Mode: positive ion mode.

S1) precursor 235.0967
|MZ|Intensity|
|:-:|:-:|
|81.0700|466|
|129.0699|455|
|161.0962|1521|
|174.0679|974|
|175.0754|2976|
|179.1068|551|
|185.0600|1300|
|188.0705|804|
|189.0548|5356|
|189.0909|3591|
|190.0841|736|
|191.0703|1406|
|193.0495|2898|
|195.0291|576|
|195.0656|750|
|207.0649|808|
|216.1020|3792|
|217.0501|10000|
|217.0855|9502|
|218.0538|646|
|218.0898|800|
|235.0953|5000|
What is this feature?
Likely formula C13H14O4 ([M+H]+, ion C13H15O4+). Estimated probability 0.83. Observed at 2.4 min.
Fragment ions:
81.0700 C6H9+
129.0699 C10H9+
161.0962 C11H13O+ (C2H2O3 lost)
175.0754 C11H11O2+ (C2H4O2 lost)
179.1068 C11H15O2+ (C2O2 lost)
185.0600 C12H9O2+ (CH6O2 lost)
189.0548 C11H9O3+ (C2H6O lost)
189.0909 C12H13O2+ (CH2O2 lost)
191.0703 C11H11O3+ (C2H4O lost)
193.0495 C10H9O4+ (C3H6 lost)
195.0656 C10H11O4+ (C3H4 lost)
207.0649 C11H11O4+ (C2H4 lost)
217.0855 C13H13O3+ (H2O lost)
235.0953 C13H15O4+ precursor

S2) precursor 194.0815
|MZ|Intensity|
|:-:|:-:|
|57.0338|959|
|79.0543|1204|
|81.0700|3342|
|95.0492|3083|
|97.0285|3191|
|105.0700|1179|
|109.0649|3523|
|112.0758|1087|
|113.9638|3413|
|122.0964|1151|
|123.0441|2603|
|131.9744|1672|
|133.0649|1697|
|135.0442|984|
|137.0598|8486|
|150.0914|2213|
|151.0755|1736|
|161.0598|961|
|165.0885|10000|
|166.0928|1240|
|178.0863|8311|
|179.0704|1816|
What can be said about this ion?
Ion formula C10H12NO3+; adduct and structure open. This scan alone may not settle the call. Estimated probability 0.93. Observed at 2.4 min.
Fragment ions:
57.0338 C3H5O+
79.0543 C6H7+
81.0700 C6H9+
95.0492 C6H7O+ (C4H5NO2 lost)
97.0285 C5H5O2+ (C5H7NO lost)
105.0700 C8H9+ (C2H3NO3 lost)
109.0649 C7H9O+ (C3H3NO2 lost)
112.0758 C6H10NO+ (C4H2O2 lost)
122.0964 C8H12N+ (C2O3 lost)
123.0441 C7H7O2+ (C3H5NO lost)
133.0649 C9H9O+ (CH3NO2 lost)
135.0442 C8H7O2+ (C2H5NO lost)
137.0598 C8H9O2+ (C2H3NO lost)
150.0914 C9H12NO+ (CO2 lost)
151.0755 C9H11O2+ (HNCO lost)

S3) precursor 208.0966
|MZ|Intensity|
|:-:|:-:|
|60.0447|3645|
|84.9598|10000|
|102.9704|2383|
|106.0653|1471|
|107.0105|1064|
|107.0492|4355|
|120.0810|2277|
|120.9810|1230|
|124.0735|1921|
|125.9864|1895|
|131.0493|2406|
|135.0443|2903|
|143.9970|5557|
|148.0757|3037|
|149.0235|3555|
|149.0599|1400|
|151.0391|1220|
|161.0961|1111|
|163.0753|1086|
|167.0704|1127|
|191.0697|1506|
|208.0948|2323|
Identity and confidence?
Tentative composition C11H14NO3+. Estimated probability 0.76. Observed at 2.4 min.
Fragment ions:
60.0447 C2H6NO+
106.0653 C7H8N+
107.0492 C7H7O+
120.0810 C8H10N+ (C3H4O3 lost)
131.0493 C9H7O+ (C2H7NO2 lost)
135.0443 C8H7O2+ (C3H7NO lost)
148.0757 C9H10NO+ (C2H4O2 lost)
149.0235 C8H5O3+ (C3H9N lost)
149.0599 C9H9O2+ (C2H5NO lost)
151.0391 C8H7O3+ (C3H7N lost)
163.0753 C10H11O2+ (CH3NO lost)
167.0704 C9H11O3+ (C2H3N lost)
191.0697 C11H11O3+ (NH3 lost)
208.0948 C11H14NO3+ precursor

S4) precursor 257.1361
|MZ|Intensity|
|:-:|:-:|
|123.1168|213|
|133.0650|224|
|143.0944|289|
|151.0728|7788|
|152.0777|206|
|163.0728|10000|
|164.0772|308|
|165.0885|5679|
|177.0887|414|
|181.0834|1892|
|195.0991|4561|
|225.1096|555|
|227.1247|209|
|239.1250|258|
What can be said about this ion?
Tentative composition C9H17N6O3+. Estimated probability 0.64. Observed at 2.4 min.
Fragment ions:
163.0728 C6H7N6+ (C3H10O3 lost)
165.0885 C6H9N6+ (C3H8O3 lost)
177.0887 C7H9N6+ (C2H8O3 lost)
181.0834 C6H9N6O+ (C3H8O2 lost)
195.0991 C7H11N6O+ (C2H6O2 lost)
225.1096 C8H13N6O2+ (CH4O lost)
Candidates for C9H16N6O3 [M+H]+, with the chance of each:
COCNc1nc(NCC=O)nc(NCOC)n1 (11%)
N-[4,6-bis(methoxymethylamino)-1,3,5-triazin-2-yl]acetamide, COCNc1nc(NCOC)nc(NC(C)=O)n1 (5%)
none of these (84%)

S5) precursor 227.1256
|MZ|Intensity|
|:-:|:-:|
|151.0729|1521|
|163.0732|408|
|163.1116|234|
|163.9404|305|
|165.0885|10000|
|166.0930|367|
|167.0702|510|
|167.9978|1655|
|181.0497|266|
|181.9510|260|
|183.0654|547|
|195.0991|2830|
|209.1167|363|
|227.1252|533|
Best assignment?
Precursor loses CH4O to 195.0991. No confident formula. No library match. Observed at 2.4 min.

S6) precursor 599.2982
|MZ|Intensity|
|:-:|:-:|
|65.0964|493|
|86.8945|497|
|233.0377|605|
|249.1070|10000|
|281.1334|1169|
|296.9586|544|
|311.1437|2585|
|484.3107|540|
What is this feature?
Likely formula C10H20N6O4 ([2M+Na]+, ion C20H40N12NaO8+). This ion alone may not settle the call. Estimated probability 0.84. Observed at 2.4 min.
Fragment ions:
249.1070 C8H14N6NaO2+
281.1334 C9H18N6NaO3+
311.1437 C10H20N6NaO4+
484.3107 C19H38N11O4+

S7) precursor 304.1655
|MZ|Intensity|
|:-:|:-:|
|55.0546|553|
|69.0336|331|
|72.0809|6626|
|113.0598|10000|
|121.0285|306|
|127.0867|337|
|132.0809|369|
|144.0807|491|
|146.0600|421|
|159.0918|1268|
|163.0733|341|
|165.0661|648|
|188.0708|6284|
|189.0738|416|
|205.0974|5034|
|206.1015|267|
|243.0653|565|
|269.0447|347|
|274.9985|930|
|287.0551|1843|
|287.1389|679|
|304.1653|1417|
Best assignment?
[M+H]+ of C16H21N3O3; probably Val-trp, CC(C)C(N)C(=O)NC(Cc1c[nH]c2ccccc12)C(=O)O or a near isomer. Estimated probability 0.78. Observed at 2.4 min.
Fragment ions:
55.0546 C4H7+
72.0809 C4H10N+
113.0598 C6H9O2+
144.0807 C10H10N+
146.0600 C9H8NO+
159.0918 C10H11N2+
165.0661 C8H9N2O2+
188.0708 C11H10NO2+
205.0974 C11H13N2O2+ (C5H9NO lost)
287.1389 C16H19N2O3+ (NH3 lost)
304.1653 C16H22N3O3+ precursor
Candidates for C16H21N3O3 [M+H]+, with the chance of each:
Val-trp, CC(C)C(N)C(=O)NC(Cc1c[nH]c2ccccc12)C(=O)O (78%)
2-(2-aminopentanoylamino)-3-(1H-indol-3-yl)propanoic acid, CCCC(N)C(=O)NC(Cc1c[nH]c2ccccc12)C(=O)O (4%)
none of these (18%)

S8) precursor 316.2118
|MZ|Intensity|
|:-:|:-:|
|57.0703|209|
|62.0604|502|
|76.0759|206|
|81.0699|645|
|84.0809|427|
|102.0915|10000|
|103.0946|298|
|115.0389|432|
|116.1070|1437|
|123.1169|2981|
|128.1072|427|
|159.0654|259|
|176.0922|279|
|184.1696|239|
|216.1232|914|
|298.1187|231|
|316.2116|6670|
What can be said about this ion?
Tentatively COC(=O)CCC(=O)OCCN1C(C)(C)CC(O)CC1(C)C or a related isomer (C16H29NO5, [M+H]+). Estimated probability 0.52. Observed at 2.4 min.
Fragment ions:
62.0604 C2H8NO+
81.0699 C6H9+
84.0809 C5H10N+
102.0915 C5H12NO+
115.0389 C5H7O3+
116.1070 C6H14NO+
123.1169 C9H15+
128.1072 C7H14NO+
216.1232 C10H18NO4+
316.2116 C16H30NO5+ precursor
Candidates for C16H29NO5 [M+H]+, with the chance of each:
COC(=O)CCC(=O)OCCN1C(C)(C)CC(O)CC1(C)C (21%)
C=C(CC(=O)OC)OOCCN1C(C)(C)CC(O)CC1(C)C (6%)
COC(=O)CCC(=O)OCCN1C(C)(C)CCC(O)C1(C)C (5%)
COC(=O)CCC(=O)OC1CC(C)(C)N(CCO)C(C)(C)C1 (in silico) (3%)
none of these (65%)

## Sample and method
Sample origin: Alternaria
MS platform: Q Exactive
Method: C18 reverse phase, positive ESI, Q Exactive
Extract: ethyl acetate
Time: 3 weeks
Material: fungal culture extract
Study: Chemical and Genetic Fungal Diversity
Tags: LCMS, ALTERNARIA
